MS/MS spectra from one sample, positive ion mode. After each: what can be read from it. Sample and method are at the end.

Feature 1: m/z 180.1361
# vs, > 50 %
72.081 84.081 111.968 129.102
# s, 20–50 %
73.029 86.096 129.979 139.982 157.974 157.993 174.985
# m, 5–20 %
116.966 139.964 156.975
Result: Tentative composition C11H18NO+. Much of the strong signal is not assigned to this ion. tR 1.1 min.

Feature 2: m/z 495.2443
# vs, > 50 %
72.081 [C4H10N+] 136.076 [C8H10NO+] 235.144 [C13H19N2O2+]
# s, 20–50 %
120.081 [C8H10N+] 187.108 [C8H15N2O3+] 215.102 [C9H15N2O4+]
# m, 5–20 %
84.081 [C5H10N+] 121.085 129.102 [C6H13N2O+] 165.103 [C9H13N2O+] 204.888 233.113 [C9H17N2O5+] 263.138 [C14H19N2O3+] 328.681
Result: Ion C23H35N4O8+, likely [M+H]+ of C23H34N4O8; structure open. tR 2.3 min.

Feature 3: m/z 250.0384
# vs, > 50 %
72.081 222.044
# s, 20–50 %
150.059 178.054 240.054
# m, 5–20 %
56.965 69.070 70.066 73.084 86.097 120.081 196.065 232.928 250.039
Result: Mass differences fit CO to 222.044. Formula: undetermined. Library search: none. tR 0.5 min.

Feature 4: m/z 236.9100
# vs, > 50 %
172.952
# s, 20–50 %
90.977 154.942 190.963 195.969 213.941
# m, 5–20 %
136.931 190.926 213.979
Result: Reads as inorganic or metal-containing ion. tR 0.2 min.

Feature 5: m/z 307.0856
# vs, > 50 %
307.086 [precursor]
# s, 20–50 %
70.066 [C4H8N+] 124.087 [C6H10N3+ (loss of C7H5NO3S)] 184.006 [C7H6NO3S+ (loss of C6H9N3)] 204.044 [C6H10N3O3S+ (loss of C7H5N)]
# m, 5–20 %
72.081 [C4H10N+] 86.097 110.071 [C5H8N3+ (loss of C8H7NO3S)] 123.079 [C6H9N3+•] 129.102 148.051 [C7H6N3O+ (loss of C6H9NO2S)] 241.109 [C13H13N4O+ (loss of H2O2S)] 256.905 274.915
Result: Tentatively Cc1cc(C)nc(NS(=O)(=O)c2ccc(NC=O)cc2)n1 (C13H14N4O3S, [M+H]+). Class: Benzene and substituted derivatives. tR 2.4 min.
Structure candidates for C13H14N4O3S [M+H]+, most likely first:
Cc1cc(C)nc(NS(=O)(=O)c2ccc(NC=O)cc2)n1 (59%)
formylsulfamethin, Cc1cc(NS(=O)(=O)c2ccc(NC=O)cc2)nc(C)n1 (14%)
something else (27%)

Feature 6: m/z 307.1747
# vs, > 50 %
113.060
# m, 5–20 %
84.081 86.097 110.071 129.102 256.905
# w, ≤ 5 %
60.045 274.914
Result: Formula: undetermined. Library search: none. tR 3.3 min.

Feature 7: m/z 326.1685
# vs, > 50 %
326.169 [precursor]
# m, 5–20 %
239.137 [C10H20N2NaO3+ (loss of C3H5NO2)] 296.158 [C12H23N3NaO4+ (loss of CH2O)]
# w, ≤ 5 %
70.065 [C4H8N+]
Result: Tentative composition C13H25N3NaO5+. tR 2.1 min.

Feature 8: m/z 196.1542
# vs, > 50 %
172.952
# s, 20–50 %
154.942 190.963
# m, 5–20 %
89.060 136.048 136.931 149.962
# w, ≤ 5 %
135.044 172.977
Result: Tentative composition C8H22NO4+. This spectrum alone may not be enough to confirm it. Much of the strong signal is not assigned to this ion. tR 0.8 min.

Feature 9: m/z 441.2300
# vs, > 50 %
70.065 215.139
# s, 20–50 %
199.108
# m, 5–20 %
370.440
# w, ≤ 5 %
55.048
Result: Formula candidates: C25H34N2O3P+ (score 0.13, explains 84%). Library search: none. tR 0.8 min.

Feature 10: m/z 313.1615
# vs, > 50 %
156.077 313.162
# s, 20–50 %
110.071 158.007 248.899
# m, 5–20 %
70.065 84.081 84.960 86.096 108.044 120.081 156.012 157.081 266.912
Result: Formula: undetermined. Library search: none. tR 3.5 min.

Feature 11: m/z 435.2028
# vs, > 50 %
304.161 [C11H22N5O5+ (loss of C5H9NOS)] 435.200 [precursor]
# s, 20–50 %
70.065 [C4H8N+] 175.119 [C6H15N4O2+] 306.159 [C11H24N5O3S+ (loss of C5H7NO3)]
# m, 5–20 %
72.081 [C4H10N+] 84.044 [C4H6NO+] 112.087 [C5H10N3+] 169.097 [C8H13N2O2+] 201.069 209.093 [C10H13N2O3+] 269.124 [C11H17N4O4+ (loss of C5H14N2O2S)] 286.150 289.134 [C11H21N4O3S+ (loss of C5H10N2O3)]
Result: Tentatively Glu-Arg-Met, CSCCC(NC(=O)C(CCCN=C(N)N)NC(=O)C(N)CCC(=O)O)C(=O)O or a related isomer (C16H30N6O6S, [M+H]+). tR 0.4 min.
Structure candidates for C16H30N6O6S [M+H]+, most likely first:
Glu-Arg-Met, CSCCC(NC(=O)C(CCCN=C(N)N)NC(=O)C(N)CCC(=O)O)C(=O)O (54%)
something else (46%)

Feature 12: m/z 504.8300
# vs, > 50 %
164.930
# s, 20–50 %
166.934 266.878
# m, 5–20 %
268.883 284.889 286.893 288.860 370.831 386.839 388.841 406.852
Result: Reads as inorganic or metal-containing ion. tR 0.3 min.

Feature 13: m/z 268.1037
# vs, > 50 %
110.071 [C5H8N3+ (loss of C5H6N2O4)] 136.062 [C5H6N5+ (loss of C5H8O4)]
# m, 5–20 %
156.077 [C6H10N3O2+ (loss of C4H4N2O2)] 182.081 223.155 251.150 268.103 [precursor]
# w, ≤ 5 %
60.045 [C2H6NO+] 138.066
Result: Ion C10H14N5O4+, likely [M+H]+ of C10H13N5O4; structure open. A better scan would help confirm this. tR 0.4 min.
Structure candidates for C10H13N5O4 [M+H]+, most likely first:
2'-Deoxyguanosine, N=c1nc(O)c2ncn(C3CC(O)C(CO)O3)c2[nH]1 (25%)
something else (75%)

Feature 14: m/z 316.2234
# vs, > 50 %
86.096 [C5H12N+]
# s, 20–50 %
133.065 [C9H9O+ (loss of C6H21N3O3)] 157.134 [C8H17N2O+ (loss of C7H13NO3)]
# m, 5–20 %
70.065 [C4H8N+] 72.081 [C4H10N+] 84.081 [C5H10N+] 85.100 120.081 [C8H10N+ (loss of C7H20N2O4)] 129.102 [C6H13N2O+ (loss of C9H17NO3)] 132.102 [C6H14NO2+ (loss of C9H16N2O2)] 149.060 [C9H9O2+ (loss of C6H21N3O2)] 161.157 185.129 [C9H17N2O2+ (loss of C6H13NO2)] 232.927
Result: Tentatively Ala-Leu-Ile, CCC(C)C(NC(=O)C(CC(C)C)NC(=O)C(C)N)C(=O)O or a related isomer (C15H29N3O4, [M+H]+). tR 2.8 min.

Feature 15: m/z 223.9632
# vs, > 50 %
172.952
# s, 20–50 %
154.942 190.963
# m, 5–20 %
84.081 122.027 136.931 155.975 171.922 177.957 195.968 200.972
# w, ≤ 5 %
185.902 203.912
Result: Reads as inorganic or metal-containing ion. tR 0.3 min.

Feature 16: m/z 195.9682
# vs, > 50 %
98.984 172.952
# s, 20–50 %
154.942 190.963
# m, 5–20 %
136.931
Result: Reads as inorganic or metal-containing ion. tR 0.3 min.

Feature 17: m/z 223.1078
# vs, > 50 %
120.081 [C8H10N+ (loss of C3H5NO3)] 166.086 [C9H12NO2+ (loss of C2H3NO)]
# s, 20–50 %
155.975 172.952 177.102 [C10H13N2O+ (loss of CH2O2)] 177.957 200.972
# m, 5–20 %
58.066 [C3H8N+ (loss of C8H7NO3)] 132.959 154.942 156.983 174.993 190.963
Result: [M+H]+ of C11H14N2O3; probably Glycyl-phenylalanine, NCC(=O)NC(Cc1ccccc1)C(=O)O or a near isomer. tR 0.8 min.
Structure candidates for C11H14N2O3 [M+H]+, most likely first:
Glycyl-phenylalanine, NCC(=O)NC(Cc1ccccc1)C(=O)O (85%)
something else (15%)

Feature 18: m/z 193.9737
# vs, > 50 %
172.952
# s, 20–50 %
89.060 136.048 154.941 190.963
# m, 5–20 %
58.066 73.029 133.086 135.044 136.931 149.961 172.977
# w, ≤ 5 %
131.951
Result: Reads as inorganic or metal-containing ion. tR 0.9 min.

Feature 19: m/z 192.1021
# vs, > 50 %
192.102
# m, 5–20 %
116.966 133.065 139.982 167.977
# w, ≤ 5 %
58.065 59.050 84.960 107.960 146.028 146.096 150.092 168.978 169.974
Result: Tentative composition C11H14NO2+. tR 2.0 min.

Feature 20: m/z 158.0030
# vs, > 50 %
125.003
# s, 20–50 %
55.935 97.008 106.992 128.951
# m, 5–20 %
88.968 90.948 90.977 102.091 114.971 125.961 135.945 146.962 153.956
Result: Formula: undetermined. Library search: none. tR 3.5 min.

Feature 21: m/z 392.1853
# vs, > 50 %
104.053 [C4H10NS+] 149.024 [C8H5O3+]
# s, 20–50 %
188.074 [C8H14NO2S+] 233.096 [C9H17N2O3S+ (loss of C7H13NO3)] 243.134 [C11H19N2O4+ (loss of C5H11NO2S)] 261.090 [C10H17N2O4S+ (loss of C6H13NO2)]
# m, 5–20 %
56.050 [C3H6N+] 57.070 [C4H9+] 70.065 [C4H8N+] 71.086 [C5H11+] 86.097 [C5H12N+] 132.102 [C6H14NO2+] 150.027 197.128 [C10H17N2O2+ (loss of C6H13NO4S)]
Result: Ion C16H30N3O6S+, likely [M+H]+ of C16H29N3O6S; structure open. tR 2.6 min.

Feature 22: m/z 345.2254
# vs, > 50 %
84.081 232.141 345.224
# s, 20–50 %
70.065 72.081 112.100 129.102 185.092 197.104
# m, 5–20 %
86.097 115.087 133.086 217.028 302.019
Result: Formula: undetermined. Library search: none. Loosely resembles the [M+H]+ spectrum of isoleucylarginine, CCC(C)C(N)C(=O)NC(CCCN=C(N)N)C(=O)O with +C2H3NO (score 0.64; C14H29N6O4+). tR 0.5 min.

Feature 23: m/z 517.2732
# vs, > 50 %
517.274 [precursor]
# s, 20–50 %
70.065 [C4H8N+] 112.087 183.124 404.190 [C16H31NNaO9+ (loss of C6H11NO)]
# m, 5–20 %
60.056 87.865 157.108 212.103 227.113 [C8H19O7+] 255.109 272.136 370.135 387.162 [C16H28NaO9+ (loss of C6H14N2O)]
Result: Tentative composition C22H42N2NaO10+. Another ion of the same compound would help confirm this. tR 0.5 min.

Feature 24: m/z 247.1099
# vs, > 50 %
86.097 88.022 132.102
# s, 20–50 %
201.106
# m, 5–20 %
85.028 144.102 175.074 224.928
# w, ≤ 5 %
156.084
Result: Mass differences fit CH2O2 to 201.106. Formula: undetermined. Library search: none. tR 1.4 min.

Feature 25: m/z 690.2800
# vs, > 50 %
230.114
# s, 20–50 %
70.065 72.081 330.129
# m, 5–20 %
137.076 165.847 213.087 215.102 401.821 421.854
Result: Formula: undetermined. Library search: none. tR 1.6 min.

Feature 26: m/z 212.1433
# vs, > 50 %
91.054 [C7H7+ benzyl/tropylium]
# s, 20–50 %
212.143 [precursor]
# m, 5–20 %
120.081 [C8H10N+ (loss of C7H8)] 181.101 [C14H13+ (loss of CH5N)]
Result: Likely dibemethine, CN(Cc1ccccc1)Cc1ccccc1 (C15H17N, [M+H]+). Class: Benzene and substituted derivatives. tR 2.9 min.
Structure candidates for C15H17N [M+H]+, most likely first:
dibemethine, CN(Cc1ccccc1)Cc1ccccc1 (79%)
something else (21%)

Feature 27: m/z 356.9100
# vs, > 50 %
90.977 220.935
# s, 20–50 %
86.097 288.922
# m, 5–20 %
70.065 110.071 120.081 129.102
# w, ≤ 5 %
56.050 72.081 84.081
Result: Formula: undetermined. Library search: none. tR 2.8 min.

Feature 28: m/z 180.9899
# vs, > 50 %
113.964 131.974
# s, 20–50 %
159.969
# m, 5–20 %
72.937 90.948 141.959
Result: Reads as inorganic or metal-containing ion. tR 1.7 min.

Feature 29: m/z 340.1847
# vs, > 50 %
340.185 [precursor]
# s, 20–50 %
296.157 [C12H23N3NaO4+ (loss of C2H4O)]
# m, 5–20 %
70.065 [C4H8N+] 239.137 [C10H20N2NaO3+ (loss of C4H7NO2)]
# w, ≤ 5 %
80.948 84.081 [C5H10N+] 86.097 [C5H12N+] 89.987 110.072 [C5H8N3+] 120.081 [C8H10N+] 129.102 [C6H13N2O+] 297.161 303.088 322.173 [C14H25N3NaO4+ (loss of H2O)]
Result: Ion C14H27N3NaO5+, likely [M+Na]+ of C14H27N3O5; structure open. Another ion of the same compound would help confirm this. tR 2.4 min.

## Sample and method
Organism or sample type: Homo sapiens
Instrument: Q Exactive
Preparation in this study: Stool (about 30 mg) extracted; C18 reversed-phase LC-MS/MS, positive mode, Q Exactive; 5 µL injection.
Run details: method: C18 reversed-phase, positive mode, Q Exactive; clinical group: inflammatory bowel disease; material: feces
Project: SEED - Hyperbaric
Tags: stool
